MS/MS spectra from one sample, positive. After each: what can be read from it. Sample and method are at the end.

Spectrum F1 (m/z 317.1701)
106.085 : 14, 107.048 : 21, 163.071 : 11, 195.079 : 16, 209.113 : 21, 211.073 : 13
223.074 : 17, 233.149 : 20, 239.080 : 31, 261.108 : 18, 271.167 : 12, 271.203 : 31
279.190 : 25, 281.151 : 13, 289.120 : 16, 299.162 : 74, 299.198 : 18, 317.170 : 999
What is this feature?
Precursor loses C4H8 to 261.108. Fragments with one fitting formula: 107.048 C7H7O+, 106.085 C4H12NO2+. No formula scored well. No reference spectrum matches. RT = 595 s

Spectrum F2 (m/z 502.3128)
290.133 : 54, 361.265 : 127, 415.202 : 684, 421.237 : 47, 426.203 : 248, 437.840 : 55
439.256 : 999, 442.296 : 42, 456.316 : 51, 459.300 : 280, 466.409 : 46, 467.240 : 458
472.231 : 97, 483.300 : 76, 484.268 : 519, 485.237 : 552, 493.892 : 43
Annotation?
Composition C29H44NO6+; not identified further. This scan alone may not settle the call. Much of the strong signal is not assigned to this ion. RT = 597 s

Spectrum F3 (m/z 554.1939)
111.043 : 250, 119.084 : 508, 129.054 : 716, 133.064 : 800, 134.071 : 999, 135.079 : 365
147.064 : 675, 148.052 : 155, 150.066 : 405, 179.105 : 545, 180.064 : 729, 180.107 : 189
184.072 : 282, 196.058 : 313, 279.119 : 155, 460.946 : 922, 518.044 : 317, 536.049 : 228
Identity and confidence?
Fragments with one fitting formula: 135.079 C9H11O+, 129.054 C6H9O3+, 119.084 C9H11+, 111.043 C6H7O2+. No formula scored well. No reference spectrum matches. RT = 599 s

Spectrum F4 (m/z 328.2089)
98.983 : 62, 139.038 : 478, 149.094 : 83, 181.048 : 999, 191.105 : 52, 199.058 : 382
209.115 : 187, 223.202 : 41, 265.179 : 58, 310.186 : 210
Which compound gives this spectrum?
Likely formula C17H26O5 ([M+NH4]+, ion C17H30NO5+). RT = 613 s

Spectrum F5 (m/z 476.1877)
91.054 : 42 C7H7+, 105.069 : 55 C8H9+, 106.077 : 75, 118.077 : 109 C9H10+•, 119.085 : 999 C9H11+, 133.064 : 150 C9H9O+
134.071 : 316 C9H10O+•, 180.064 : 58 C9H10NO3+
Identity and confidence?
Tentative composition C24H30NO9+. This scan alone may not settle the call. RT = 617 s

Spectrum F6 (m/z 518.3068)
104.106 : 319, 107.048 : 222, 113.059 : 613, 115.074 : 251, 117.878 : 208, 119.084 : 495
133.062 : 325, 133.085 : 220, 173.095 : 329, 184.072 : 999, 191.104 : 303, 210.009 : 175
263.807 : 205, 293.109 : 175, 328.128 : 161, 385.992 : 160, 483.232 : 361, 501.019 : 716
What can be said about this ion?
Fragments with one fitting formula: 133.085 C6H13O3+, 119.084 C9H11+, 113.059 C6H9O2+, 104.106 C5H14NO+. Often a marker: 133.085 (polyethylene glycol unit), 104.106 (choline); isomers are possible. No formula scored well. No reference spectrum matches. RT = 618 s

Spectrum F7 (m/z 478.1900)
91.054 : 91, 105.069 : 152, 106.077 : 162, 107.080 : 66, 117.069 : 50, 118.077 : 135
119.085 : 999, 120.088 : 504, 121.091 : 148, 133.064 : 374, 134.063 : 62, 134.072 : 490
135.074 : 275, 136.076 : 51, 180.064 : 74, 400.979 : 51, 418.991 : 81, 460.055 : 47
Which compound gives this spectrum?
Fragments with one fitting formula: 119.085 C9H11+, 117.069 C9H9+, 105.069 C8H9+, 91.054 C7H7+. No formula scored well. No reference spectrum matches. RT = 620 s

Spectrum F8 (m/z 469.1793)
133.064 : 803 C9H9O+, 169.046 : 52 C6H10NaO4+, 173.095 : 35 C12H13O+, 233.149 : 39 C13H22NaO2+, 279.121 : 33 C15H19O5+, 319.112 : 753 C15H20NaO6+
321.128 : 359 C15H22NaO6+, 469.179 : 999 C24H30NaO8+ precursor
What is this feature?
Likely formula C24H30O8 ([M+Na]+, ion C24H30NaO8+). RT = 621 s

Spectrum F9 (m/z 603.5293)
93.069 : 174 C7H9+, 95.085 : 999 C7H11+, 97.100 : 413 C7H13+, 107.085 : 194 C8H11+, 109.100 : 663 C8H13+, 111.116 : 212 C8H15+
119.085 : 88 C9H11+, 121.100 : 452 C9H13+, 123.116 : 318 C9H15+, 135.116 : 480 C10H15+, 137.131 : 121 C10H17+, 149.131 : 231 C11H17+
151.147 : 94 C11H19+, 163.147 : 117 C12H19+, 165.162 : 70 C12H21+, 247.240 : 145 C18H31+, 265.251 : 257 C18H33O+, 603.530 : 766 C39H71O4+ precursor
Annotation?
Likely formula C39H72O5 ([M+H-H2O]+, ion C39H71O4+). RT = 627 s

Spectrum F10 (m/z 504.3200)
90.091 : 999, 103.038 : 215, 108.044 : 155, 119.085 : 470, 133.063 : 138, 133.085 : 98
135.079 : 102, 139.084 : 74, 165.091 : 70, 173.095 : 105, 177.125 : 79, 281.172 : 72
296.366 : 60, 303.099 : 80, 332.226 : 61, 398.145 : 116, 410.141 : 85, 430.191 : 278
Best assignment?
Fragments with one fitting formula: 119.085 C9H11+, 108.044 C6H6NO+, 103.038 C4H7O3+, 90.091 C4H12NO+. No formula scored well. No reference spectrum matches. RT = 640 s

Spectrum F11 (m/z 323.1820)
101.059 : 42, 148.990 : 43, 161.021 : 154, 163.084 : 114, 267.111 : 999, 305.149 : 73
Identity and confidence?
Tentative composition C18H27O5+. This scan alone may not settle the call. Much of the strong signal is not assigned to this ion. RT = 644 s

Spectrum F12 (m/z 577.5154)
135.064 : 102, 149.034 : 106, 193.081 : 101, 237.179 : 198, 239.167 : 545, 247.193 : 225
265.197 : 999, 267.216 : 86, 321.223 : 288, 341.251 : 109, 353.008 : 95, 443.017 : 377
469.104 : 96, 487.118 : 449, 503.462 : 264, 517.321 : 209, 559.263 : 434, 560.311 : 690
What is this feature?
Composition C37H69O4+; not identified further. This scan alone may not settle the call. RT = 653 s

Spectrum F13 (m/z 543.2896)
111.043 : 89 C6H7O2+, 129.054 : 55 C6H9O3+, 135.079 : 692 C9H11O+, 173.095 : 999 C12H13O+, 209.116 : 878 C12H17O3+
What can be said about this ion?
Tentative composition C31H43O8+. RT = 660 s

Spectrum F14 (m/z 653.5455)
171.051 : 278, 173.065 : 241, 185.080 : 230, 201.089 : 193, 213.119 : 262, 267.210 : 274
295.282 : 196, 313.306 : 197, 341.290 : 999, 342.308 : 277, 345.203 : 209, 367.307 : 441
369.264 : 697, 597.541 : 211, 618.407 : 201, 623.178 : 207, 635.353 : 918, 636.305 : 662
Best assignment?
Composition C43H73O4+; not identified further. This scan alone may not settle the call. Much of the strong signal is not assigned to this ion. RT = 666 s

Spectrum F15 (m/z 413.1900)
107.085 : 46 C8H11+, 111.043 : 92 C6H7O2+, 119.085 : 428 C9H11+, 129.054 : 238 C6H9O3+, 133.064 : 999 C9H9O+, 134.067 : 67
135.079 : 123 C9H11O+
Annotation?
Tentative composition C22H30NaO6+. This scan alone may not settle the call. RT = 674 s

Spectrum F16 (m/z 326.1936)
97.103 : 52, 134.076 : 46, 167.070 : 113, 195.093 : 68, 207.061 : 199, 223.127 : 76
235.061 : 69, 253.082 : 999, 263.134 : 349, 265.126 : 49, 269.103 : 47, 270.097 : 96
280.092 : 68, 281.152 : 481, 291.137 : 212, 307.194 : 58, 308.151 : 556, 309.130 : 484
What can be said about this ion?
Composition C17H28NO5+; not identified further. This scan alone may not settle the call. Much of the strong signal is not assigned to this ion. RT = 686 s

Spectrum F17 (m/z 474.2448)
119.084 : 251 C9H11+, 133.064 : 999 C9H9O+, 148.051 : 41, 150.066 : 83, 151.074 : 184 C9H11O2+, 193.084 : 46 C11H13O3+
What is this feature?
Tentative composition C26H36NO7+. This scan alone may not settle the call. RT = 689 s

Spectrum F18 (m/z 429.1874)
111.043 : 42 C6H7O2+, 119.085 : 656 C9H11+, 133.064 : 804 C9H9O+, 133.100 : 999 C10H13+, 319.221 : 120, 355.198 : 252
What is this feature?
Tentative composition C24H29O7+. RT = 694 s

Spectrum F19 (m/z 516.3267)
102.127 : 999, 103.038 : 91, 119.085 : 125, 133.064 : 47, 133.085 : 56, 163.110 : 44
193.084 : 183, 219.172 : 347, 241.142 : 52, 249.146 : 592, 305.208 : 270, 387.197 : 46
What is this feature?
Tentative formulas, best first: C30H46NO6+ (score 0.77, explains 92%). Assuming C30H46NO6+: fragments: 305.208 C19H29O3+, 249.146 C15H21O3+, 241.142 C13H21O4+, 219.172 C15H23O+, 193.084 C11H13O3+, 163.110 C11H15O+, 133.064 C9H9O+, 119.085 C9H11+, 103.038 C4H7O3+, 102.127 C6H16N+. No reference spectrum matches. RT = 695 s

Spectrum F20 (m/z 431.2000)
98.983 : 719, 119.085 : 699 C9H11+, 120.088 : 165, 133.064 : 622 C9H9O+, 133.100 : 311 C10H13+, 134.067 : 345
134.104 : 176, 135.079 : 320 C9H11O+, 151.072 : 70 C7H12NaO2+, 158.963 : 96, 233.150 : 141 C13H22NaO2+, 249.144 : 66 C13H22NaO3+
263.160 : 227 C14H24NaO3+, 287.117 : 247, 319.222 : 601, 349.233 : 150, 357.195 : 999, 413.072 : 121
Annotation?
Tentative composition C22H32NaO7+. This scan alone may not settle the call. RT = 696 s

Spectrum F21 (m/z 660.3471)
135.079 : 999 C9H11O+, 173.095 : 526 C12H13O+, 191.105 : 913 C12H15O2+ from *C(C)(C)c1ccc(OCC2CO2)cc1, 209.116 : 920 C12H17O3+ from *C(C)(C)c1ccc(OCC(O)CO)cc1, 325.177 : 321 C21H25O3+, 457.235 : 49 C30H33O4+
475.245 : 316 C30H35O5+, 493.254 : 379 C30H37O6+
Best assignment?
Likely CC(C)(c1ccc(OCC(O)CO)cc1)c1ccc(OCC(O)COc2ccc(C(C)(C)c3ccc(OCC4CO4)cc3)cc2)cc1 (C39H46O8, [M+NH4]+). Class: Benzene and substituted derivatives. RT = 701 s.
Ranked candidates for C39H46O8 [M+NH4]+: CC(C)(c1ccc(OCC(O)CO)cc1)c1ccc(OCC(O)COc2ccc(C(C)(C)c3ccc(OCC4CO4)cc3)cc2)cc1: 0.77 | not listed: 0.23

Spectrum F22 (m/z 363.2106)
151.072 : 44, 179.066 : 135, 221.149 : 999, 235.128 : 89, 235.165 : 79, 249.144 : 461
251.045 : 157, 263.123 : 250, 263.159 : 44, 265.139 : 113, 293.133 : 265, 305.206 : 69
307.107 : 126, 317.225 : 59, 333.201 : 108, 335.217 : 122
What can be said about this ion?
Precursor loses CO to 335.217, CH2O to 333.201. No formula scored well. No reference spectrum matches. RT = 704 s

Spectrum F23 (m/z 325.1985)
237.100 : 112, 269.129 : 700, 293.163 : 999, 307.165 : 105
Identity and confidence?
Tentative composition C18H29O5+. This scan alone may not settle the call. Much of the strong signal is not assigned to this ion. RT = 710 s

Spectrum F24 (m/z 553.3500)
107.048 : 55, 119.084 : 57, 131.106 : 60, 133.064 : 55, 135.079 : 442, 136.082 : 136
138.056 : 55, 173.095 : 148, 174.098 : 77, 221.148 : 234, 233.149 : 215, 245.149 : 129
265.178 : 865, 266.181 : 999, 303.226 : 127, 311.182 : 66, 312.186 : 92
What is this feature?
Fragments with one fitting formula: 131.106 C7H15O2+, 119.084 C9H11+. No formula scored well. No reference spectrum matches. RT = 710 s

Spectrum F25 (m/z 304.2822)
97.101 : 43 C7H13+, 106.086 : 262 C4H12NO2+, 111.116 : 25 C8H15+, 118.086 : 123 C5H12NO2+, 122.080 : 68 C4H12NO3+, 256.262 : 115 C16H34NO+
286.181 : 17, 286.272 : 395 C17H36NO2+, 304.283 : 999 C17H38NO3+ precursor
Best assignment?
Tentatively N,N-bis(2-hydroxyethyl)tridecan-1-amine oxide, CCCCCCCCCCCCC[N+]([O-])(CCO)CCO or a related isomer (C17H37NO3, [M+H]+). RT = 715 s.
Ranked candidates for C17H37NO3 [M+H]+: N,N-bis(2-hydroxyethyl)tridecan-1-amine oxide, CCCCCCCCCCCCC[N+]([O-])(CCO)CCO: 0.68 | not listed: 0.32

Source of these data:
Organism: Homo sapiens
Acquired on: LTQ Orbitrap Velos
Preparation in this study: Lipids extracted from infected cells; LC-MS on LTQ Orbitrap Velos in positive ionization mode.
This injection: dose: MOI 5; treatment: icSARS-CoV delta ORF6 mutant infection; material: cells; time: 48 h post-infection; strain: 2B4; method: lipidomics, positive ionization, LTQ Orbitrap Velos
Study: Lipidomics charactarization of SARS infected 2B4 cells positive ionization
